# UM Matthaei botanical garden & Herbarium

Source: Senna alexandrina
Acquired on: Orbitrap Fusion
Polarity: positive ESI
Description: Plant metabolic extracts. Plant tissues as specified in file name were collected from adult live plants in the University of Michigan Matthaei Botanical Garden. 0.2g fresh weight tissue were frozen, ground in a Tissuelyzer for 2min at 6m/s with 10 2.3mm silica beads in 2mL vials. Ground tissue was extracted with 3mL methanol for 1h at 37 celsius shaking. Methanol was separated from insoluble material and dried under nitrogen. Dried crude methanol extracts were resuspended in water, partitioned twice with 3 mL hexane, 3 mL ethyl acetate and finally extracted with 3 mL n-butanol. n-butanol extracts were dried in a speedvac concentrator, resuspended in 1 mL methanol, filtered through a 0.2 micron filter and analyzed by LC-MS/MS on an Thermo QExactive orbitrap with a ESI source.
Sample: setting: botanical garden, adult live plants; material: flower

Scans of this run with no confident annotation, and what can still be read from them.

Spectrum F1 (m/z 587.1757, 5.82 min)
strong (>30%): 325.1062 [C19H17O5+]
medium (5-30%): 425.1220 [C23H21O8+] 487.1587 [C25H27O10+] 587.1733 [precursor] 101.0235 [C4H5O3+] 253.0701 [C12H13O6+]
weak (<5%): 235.0591 217.0487 225.0752
Assignment: Ion C29H31O13+, likely [M+H]+ of C29H30O13; structure open. Likely class: Isoflavonoids.

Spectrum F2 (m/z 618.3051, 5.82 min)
strong (>30%): 179.0481 [C5H11N2O3S+] 293.2103
medium (5-30%): 162.0214 308.0905 233.0584 173.1171 [C9H17O3+] 76.0219 [C2H6NS+] 139.1112 [C9H15O+] 471.2502 [C26H35N2O6+] 275.1989 543.2715 [C26H43N2O8S+ (loss of C2H5NO2)] 369.2083 155.1067 [C9H15O2+] 169.0685 [C9H13OS+] 311.2215 [C18H31O4+] 125.0959 [C8H13O+]
weak (<5%): 187.0776 333.1483 145.0605 [C5H9N2O3+] 351.1965 [C15H31N2O5S+] 618.3058 [precursor] 368.2217
Assignment: Ion C28H48N3O10S+, likely [M+H]+ of C28H47N3O10S; structure open. Likely class: Carboxylic acids and derivatives.

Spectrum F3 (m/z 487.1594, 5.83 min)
strong (>30%): 325.1063 [C19H17O5+] 231.0646 [C13H11O4+]
medium (5-30%): 487.1589 [precursor]
weak (<5%): 369.1328 393.1177
Assignment: Best ion formula, uncertain: C25H27O10+.

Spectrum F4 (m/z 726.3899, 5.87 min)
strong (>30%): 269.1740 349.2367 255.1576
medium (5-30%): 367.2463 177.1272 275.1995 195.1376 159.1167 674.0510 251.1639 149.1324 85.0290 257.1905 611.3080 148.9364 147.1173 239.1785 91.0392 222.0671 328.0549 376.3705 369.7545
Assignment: Small ions: 159.1167 C12H15+, 149.1324 C11H17+, 147.1173 C11H15+, 91.0392 C3H7O3+, 85.0290 C4H5O2+.

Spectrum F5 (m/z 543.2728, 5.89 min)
strong (>30%): 275.2001 [C18H27O2+] 251.0690 [C8H15N2O5S+] 122.0269 [C3H8NO2S+] 293.2107 [C18H29O3+]
medium (5-30%): 543.2736 [precursor] 130.0497 [C5H8NO3+] 234.0428 [C8H12NO5S+] 257.1892 [C18H25O+] 239.0695
weak (<5%): 188.0377 [C7H10NO3S+] 147.1163 475.9408 525.2626 295.3159 144.1183 256.2249 158.0923
Assignment: Best ion formula, uncertain: C26H43N2O8S+.

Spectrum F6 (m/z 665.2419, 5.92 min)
strong (>30%): 393.0959 411.1064 [C22H19O8+] 429.1171 [C22H21O9+]
medium (5-30%): 467.1693 [C26H27O8+] 329.0648 [C17H13O7+] 367.0804 [C20H15O7+] 327.0854 [C18H15O6+] 351.0859 [C20H15O6+] 313.0699 [C17H13O6+]
weak (<5%): 365.1018 355.0795 337.0699 369.0970 591.1692
Assignment: Ion C32H41O15+, likely [M+H]+ of C32H40O15; structure open.

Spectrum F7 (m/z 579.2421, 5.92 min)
strong (>30%): 313.1790 [C20H25O3+] 267.1737 [C19H23O+] 119.0855 [C9H11+] 295.1687 [C20H23O2+] 249.1630 [C19H21+]
medium (5-30%): 167.1061 [C10H15O2+] 331.1900 [C20H27O4+] 127.0391 [C6H7O3+] 145.0646 [C10H9O+] 159.0802 [C11H11O+] 285.1845 [C19H25O2+]
weak (<5%): 297.1849 109.0285 93.0702 85.0287 145.0495 421.1994 251.1774 99.0441 97.0285 109.1011 167.1186
Assignment: Best ion formula, uncertain: C29H39O12+.

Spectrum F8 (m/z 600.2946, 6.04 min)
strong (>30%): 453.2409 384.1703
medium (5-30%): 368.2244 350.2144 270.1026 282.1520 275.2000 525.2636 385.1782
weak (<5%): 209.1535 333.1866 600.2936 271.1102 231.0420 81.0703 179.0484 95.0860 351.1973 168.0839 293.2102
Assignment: Formula candidates: C28H46N3O9S+ (score 0.18, explains 100%).
